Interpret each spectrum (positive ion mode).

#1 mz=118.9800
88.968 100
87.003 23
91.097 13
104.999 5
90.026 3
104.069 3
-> Reads as inorganic or metal-containing ion. A better scan would help confirm this. Eluted at 754 s.

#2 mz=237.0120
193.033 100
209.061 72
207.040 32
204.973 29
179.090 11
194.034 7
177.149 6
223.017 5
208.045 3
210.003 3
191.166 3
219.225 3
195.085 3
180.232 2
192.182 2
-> Reads as inorganic or metal-containing ion. A better scan would help confirm this. Eluted at 759 s.

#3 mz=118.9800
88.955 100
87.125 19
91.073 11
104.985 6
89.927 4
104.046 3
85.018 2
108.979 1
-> Reads as inorganic or metal-containing ion. A better scan would help confirm this. Eluted at 760 s.

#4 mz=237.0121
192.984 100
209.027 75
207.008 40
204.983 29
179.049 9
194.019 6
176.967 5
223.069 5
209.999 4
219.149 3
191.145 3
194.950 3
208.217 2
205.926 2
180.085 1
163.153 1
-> Reads as inorganic or metal-containing ion. A better scan would help confirm this. Eluted at 762 s.

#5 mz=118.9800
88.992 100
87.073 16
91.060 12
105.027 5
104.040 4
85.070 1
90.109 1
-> Reads as inorganic or metal-containing ion. A better scan would help confirm this. Eluted at 765 s.

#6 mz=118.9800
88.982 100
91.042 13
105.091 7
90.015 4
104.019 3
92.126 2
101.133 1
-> Reads as inorganic or metal-containing ion. A better scan would help confirm this. Eluted at 782 s.

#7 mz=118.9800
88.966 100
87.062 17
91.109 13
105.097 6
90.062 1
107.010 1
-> Reads as inorganic or metal-containing ion. A better scan would help confirm this. Eluted at 787 s.

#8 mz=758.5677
496.353 100 C28H51NO4P+
502.326 66 C26H49NO6P+
478.365 37 C25H53NO5P+
497.340 33 C28H50O5P+
503.337 24
575.513 20 C34H72O4P+
520.310 19
479.358 10
576.518 9
521.343 7
498.322 5 C23H49NO8P+
698.530 4
504.385 4
699.549 3
422.415 2
574.510 2
577.488 2
480.333 2
637.364 2
443.287 1
494.266 1
522.377 1
-> Best ion formula, uncertain: C42H81NO8P+. A better scan would help confirm this. Eluted at 787 s.

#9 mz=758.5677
496.320 100
502.329 70 C26H49NO6P+
478.351 38 C28H48NO5+
497.315 34
575.495 24
503.306 23
520.294 20
479.365 10 C29H52O3P+
576.467 10
521.320 6 C26H50O8P+
498.339 5
504.332 4
698.557 4
699.539 4
574.523 3
422.366 2
577.507 2
443.248 2
522.407 1
700.495 1
480.359 1
573.439 1
-> Best ion formula, uncertain: C42H81NO8P+. A better scan would help confirm this. Eluted at 789 s.

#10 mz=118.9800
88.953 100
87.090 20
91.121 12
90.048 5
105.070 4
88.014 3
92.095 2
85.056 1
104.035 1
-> Reads as inorganic or metal-containing ion. A better scan would help confirm this. Eluted at 789 s.

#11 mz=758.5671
496.425 100
502.413 66
478.423 40 C30H56NO3+
497.424 29 C30H57O5+
575.587 23
503.391 23
520.369 18
479.438 11
576.580 9
521.366 7
504.371 6
498.409 5 C29H57NO3P+
698.645 4
574.602 4
699.586 3
522.384 2
480.541 2
577.602 2
422.424 2
494.371 1
443.414 1
419.397 1
-> Best ion formula, uncertain: C42H81NO8P+. A better scan would help confirm this. Eluted at 790 s.

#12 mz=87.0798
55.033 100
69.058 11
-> Best ion formula, uncertain: C5H11O+. A better scan would help confirm this. Much of the strong signal is not assigned to this ion. Eluted at 790 s.

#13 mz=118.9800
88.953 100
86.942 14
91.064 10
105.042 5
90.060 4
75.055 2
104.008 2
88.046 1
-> Reads as inorganic or metal-containing ion. A better scan would help confirm this. Eluted at 791 s.

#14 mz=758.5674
496.372 100 C25H55NO6P+
502.372 71
478.399 37 C26H57NO4P+
497.367 31
575.545 22 C38H71O3+
503.356 20
520.356 20
479.390 12
576.538 11 C37H70NO3+
498.395 5 C25H57NO6P+
504.325 5
521.345 5
698.595 4
699.550 4
574.531 3
422.357 2
577.556 2
522.396 2
443.346 1
573.659 1
480.379 1
700.688 1
-> A weak lead: PC 34:2, C42H80NO8P, [M+H]+. A better scan would help confirm this. Eluted at 791 s.

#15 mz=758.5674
496.394 100 C29H55NO3P+
502.388 63
478.406 36
497.404 31
575.567 24
520.361 22
503.385 19 C28H56O5P+
576.542 12
479.412 10 C30H55O4+
521.381 7
498.440 5
698.594 5
504.363 4
574.604 4
699.523 3
443.354 2
422.379 2
577.534 2
522.428 1
480.472 1
700.482 1
419.343 1
-> Likely the lipid PC 34:2 (C42H80NO8P, [M+H]+). A better scan would help confirm this. Eluted at 792 s.

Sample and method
Mass spectrometer: LTQ Orbitrap Velos (Thermo Scientific)
Run type: pooled QC
Project: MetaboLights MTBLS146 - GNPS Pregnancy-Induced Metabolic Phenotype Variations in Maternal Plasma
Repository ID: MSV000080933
